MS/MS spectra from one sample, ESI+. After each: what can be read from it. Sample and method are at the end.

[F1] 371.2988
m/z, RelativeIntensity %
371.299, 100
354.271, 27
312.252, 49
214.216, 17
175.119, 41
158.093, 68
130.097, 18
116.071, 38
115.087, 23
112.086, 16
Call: Best ion formula, uncertain: C19H39N4O3+. It comes off at 328 s.
Peak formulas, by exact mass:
- 112.086: C5H10N3+
- 115.087: C5H11N2O+
- 116.071: C5H10NO2+
- 130.097: C5H12N3O+
- 158.093: C6H12N3O2+
- 175.119: C6H15N4O2+ (loss of C13H24O)
- 214.216: C13H28NO+ (loss of C6H11N3O2)
- 312.252: C18H34NO3+ (loss of CH5N3)
- 371.299: precursor

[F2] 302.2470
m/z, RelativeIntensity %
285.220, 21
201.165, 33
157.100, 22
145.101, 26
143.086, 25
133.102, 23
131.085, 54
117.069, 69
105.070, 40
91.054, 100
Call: Best ion formula, uncertain: C20H32NO+. It comes off at 441 s.
Peak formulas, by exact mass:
- 91.054: C7H7+
- 105.070: C8H9+ (loss of C12H23NO)
- 117.069: C9H9+ (loss of C11H23NO)
- 131.085: C10H11+ (loss of C10H21NO)
- 133.102: C10H13+ (loss of C10H19NO)
- 143.086: C11H11+ (loss of C9H21NO)
- 145.101: C11H13+ (loss of C9H19NO)
- 157.100: C12H13+ (loss of C8H19NO)
- 201.165: C15H21+ (loss of C5H11NO)
- 285.220: C20H29O+ (loss of NH3)

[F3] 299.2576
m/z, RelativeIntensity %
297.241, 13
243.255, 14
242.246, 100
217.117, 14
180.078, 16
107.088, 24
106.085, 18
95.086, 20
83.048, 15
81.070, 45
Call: Best ion formula, uncertain: C18H35O3+. A better scan would help confirm this. Much of the strong signal is not assigned to this ion. It comes off at 449 s.

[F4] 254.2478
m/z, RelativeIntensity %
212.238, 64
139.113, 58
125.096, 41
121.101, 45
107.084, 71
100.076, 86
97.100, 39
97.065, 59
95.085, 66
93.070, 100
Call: Best ion formula, uncertain: C16H32NO+. It comes off at 438 s.
Peak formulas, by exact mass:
- 93.070: C7H9+ (loss of C9H23NO)
- 95.085: C7H11+ (loss of C9H21NO)
- 97.065: C6H9O+ (loss of C10H23N)
- 97.100: C7H13+ (loss of C9H19NO)
- 100.076: C5H10NO+ (loss of C11H22)
- 107.084: C8H11+ (loss of C8H21NO)
- 121.101: C9H13+ (loss of C7H19NO)
- 125.096: C8H13O+ (loss of C8H19N)
- 139.113: C9H15O+ (loss of C7H17N)
- 212.238: C14H30N+ (loss of C2H2O)

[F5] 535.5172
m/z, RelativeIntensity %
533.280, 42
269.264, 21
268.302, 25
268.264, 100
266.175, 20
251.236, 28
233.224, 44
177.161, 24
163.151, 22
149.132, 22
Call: Best ion formula, uncertain: C34H67N2O2+. This ion alone may not settle the call. It comes off at 472 s.

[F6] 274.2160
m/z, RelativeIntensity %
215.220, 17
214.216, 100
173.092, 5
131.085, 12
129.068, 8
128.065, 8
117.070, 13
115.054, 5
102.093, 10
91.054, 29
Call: Best ion formula, uncertain: C18H28NO+. It comes off at 401 s.

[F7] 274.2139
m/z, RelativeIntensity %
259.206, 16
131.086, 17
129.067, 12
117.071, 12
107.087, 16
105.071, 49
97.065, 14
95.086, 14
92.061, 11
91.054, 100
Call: Ranked ion formulas (unconfirmed): C18H28NO+ 0.20. Small ions: 107.087 C8H11+, 95.086 C7H11+. It comes off at 421 s.

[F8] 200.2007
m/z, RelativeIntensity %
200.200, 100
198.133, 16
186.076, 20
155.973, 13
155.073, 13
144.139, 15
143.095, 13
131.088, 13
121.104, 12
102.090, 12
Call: Best ion formula, uncertain: C12H26NO+. Much of the strong signal is not assigned to this ion. It comes off at 373 s.

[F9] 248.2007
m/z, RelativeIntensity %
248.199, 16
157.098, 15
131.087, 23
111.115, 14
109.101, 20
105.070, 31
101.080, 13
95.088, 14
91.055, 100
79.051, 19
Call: Best ion formula, uncertain: C16H26NO+. It comes off at 378 s.
Peak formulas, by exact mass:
- 91.055: C7H7+ (loss of C9H19NO)
- 105.070: C8H9+ (loss of C8H17NO)
- 109.101: C8H13+ (loss of C8H13NO)
- 111.115: C8H15+ (loss of C8H11NO)
- 131.087: C10H11+ (loss of C6H15NO)
- 248.199: precursor
Candidates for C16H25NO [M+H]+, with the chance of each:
- 2-(4-benzyl-2,2-dimethyloxan-4-yl)ethanamine, CC1(C)CC(CCN)(Cc2ccccc2)CCO1, p=0.14
- 2-[1-(1-aminoethyl)-2-phenylcyclohexyl]ethanol, CC(N)C1(CCO)CCCCC1c1ccccc1, p=0.04
- 2-(4-phenyl-2-propan-2-yloxan-4-yl)ethanamine, CC(C)C1CC(CCN)(c2ccccc2)CCO1, p=0.03
- something else, p=0.79

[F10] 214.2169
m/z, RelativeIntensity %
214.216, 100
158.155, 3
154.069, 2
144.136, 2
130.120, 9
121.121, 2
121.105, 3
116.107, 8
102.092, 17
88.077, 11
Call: Likely formula C13H27NO ([M+H]+, ion C13H28NO+). It comes off at 397 s.
Peak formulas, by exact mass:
- 88.077: C4H10NO+ (loss of C9H18)
- 102.092: C5H12NO+ (loss of C8H16)
- 116.107: C6H14NO+ (loss of C7H14)
- 158.155: C9H20NO+ (loss of C4H8)
- 214.216: precursor

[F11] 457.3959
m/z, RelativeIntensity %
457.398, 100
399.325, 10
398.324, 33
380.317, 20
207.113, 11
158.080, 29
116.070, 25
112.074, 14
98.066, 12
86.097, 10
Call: Losses from the precursor: C3H9N to 398.324. Small ions: 116.070 C5H10NO2+, 86.097 C5H12N+. It comes off at 388 s.

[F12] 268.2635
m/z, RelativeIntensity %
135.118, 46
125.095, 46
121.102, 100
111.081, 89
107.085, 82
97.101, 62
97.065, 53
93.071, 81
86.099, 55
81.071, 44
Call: Likely formula C17H33NO ([M+H]+, ion C17H34NO+). It comes off at 459 s.
Peak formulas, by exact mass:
- 81.071: C6H9+ (loss of C11H25NO)
- 93.071: C7H9+ (loss of C10H25NO)
- 97.065: C6H9O+ (loss of C11H25N)
- 97.101: C7H13+ (loss of C10H21NO)
- 107.085: C8H11+ (loss of C9H23NO)
- 111.081: C7H11O+ (loss of C10H23N)
- 121.102: C9H13+ (loss of C8H21NO)
- 125.095: C8H13O+ (loss of C9H21N)
- 135.118: C10H15+ (loss of C7H19NO)

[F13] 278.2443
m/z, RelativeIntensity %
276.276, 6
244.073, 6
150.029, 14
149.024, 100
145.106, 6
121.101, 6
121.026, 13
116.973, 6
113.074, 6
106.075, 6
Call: Best ion formula, uncertain: C16H33NNaO+. This ion alone may not settle the call. It comes off at 475 s.

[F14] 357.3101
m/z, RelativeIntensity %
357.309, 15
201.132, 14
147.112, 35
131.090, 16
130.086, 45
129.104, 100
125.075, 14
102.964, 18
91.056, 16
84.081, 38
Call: Likely formula C20H40N2O3 ([M+H]+, ion C20H41N2O3+). It comes off at 343 s.

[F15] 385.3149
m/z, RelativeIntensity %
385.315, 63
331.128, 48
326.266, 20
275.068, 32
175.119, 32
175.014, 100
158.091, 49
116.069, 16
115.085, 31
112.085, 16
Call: Small ions: 116.069 C5H10NO2+, 115.085 C5H11N2O+. It comes off at 345 s.

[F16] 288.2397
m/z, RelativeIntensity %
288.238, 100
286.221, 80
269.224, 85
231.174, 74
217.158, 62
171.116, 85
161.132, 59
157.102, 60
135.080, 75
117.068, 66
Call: Best ion formula, uncertain: C20H31O+. What was isolated is the M+1 isotope of that ion. It comes off at 496 s.

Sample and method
Source given for the study: environmental samples
Instrument: maXis
Preparation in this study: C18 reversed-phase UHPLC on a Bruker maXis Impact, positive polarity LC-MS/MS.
Material: bacterial isolate
Setting: cave
Data set: Cave Bacteria Metabolic Profiling
Keywords: Cave Bacteria
Accession: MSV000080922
